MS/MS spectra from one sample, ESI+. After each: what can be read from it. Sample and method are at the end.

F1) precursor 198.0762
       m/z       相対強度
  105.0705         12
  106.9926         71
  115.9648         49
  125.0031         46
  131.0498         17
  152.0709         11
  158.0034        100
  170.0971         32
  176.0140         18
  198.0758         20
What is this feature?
Tentative composition C9H12NO4+. A better scan would help confirm this. Much of the strong signal is not assigned to this ion. It comes off at 11.8 min.

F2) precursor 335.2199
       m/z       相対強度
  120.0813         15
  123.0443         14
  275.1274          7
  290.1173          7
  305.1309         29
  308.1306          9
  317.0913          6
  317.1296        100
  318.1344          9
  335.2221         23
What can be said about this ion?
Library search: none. Formula: undetermined. Low-mass fragments fit 123.0443 C7H7O2+, 120.0813 C8H10N+. Commonly read as 120.0813 (phenylalanine immonium), though other structures fit. It comes off at 11.8 min.

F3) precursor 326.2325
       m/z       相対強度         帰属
   86.0972        100  C5H12N+
  116.0711         36 C5H10NO2+
  121.0655         39   C8H9O+
  132.1025         88 C6H14NO2+
  135.1173         19  C10H15+
  168.1025         38 C9H14NO2+
  177.1275         19 C12H17O+
  182.1186         20 C10H16NO2+
  241.1334         20
  269.1281         24
What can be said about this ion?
Ion C18H32NO4+, likely [M+H]+ of C18H31NO4; structure open. Likely class: Carboxylic acids and derivatives. Estimated probability 0.85. It comes off at 11.8 min.

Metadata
Source given for the study: cereal vinegar sediment (food)
Instrument: Q Exactive HF-X
Study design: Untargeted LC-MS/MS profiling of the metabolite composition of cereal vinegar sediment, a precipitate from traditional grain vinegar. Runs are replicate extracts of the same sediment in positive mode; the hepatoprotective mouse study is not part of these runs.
Method: positive mode, HSS T3, Q Exactive HF-X
Extract: 80% methanol
Material: cereal vinegar sediment
Data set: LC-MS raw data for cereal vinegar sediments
Tags: cereal vinegar sediment, LC-MS
Repository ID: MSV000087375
